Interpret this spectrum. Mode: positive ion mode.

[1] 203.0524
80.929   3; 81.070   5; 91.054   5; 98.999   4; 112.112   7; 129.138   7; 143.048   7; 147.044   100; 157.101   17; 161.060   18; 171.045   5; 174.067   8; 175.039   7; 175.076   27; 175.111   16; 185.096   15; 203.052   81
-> Unassigned. Retention 1.2 min.

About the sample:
Source given for the study: C57BL/6N
Instrument: Q Exactive
Preparation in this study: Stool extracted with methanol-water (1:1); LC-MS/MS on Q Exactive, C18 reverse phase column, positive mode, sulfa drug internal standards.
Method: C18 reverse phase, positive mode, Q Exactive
Extract: methanol-water (1:1)
Latitude and longitude as deposited: 42.06 N, 87.67 W
Time: post stress
Material: rodent bedding
Title: ONR Primary - Stool
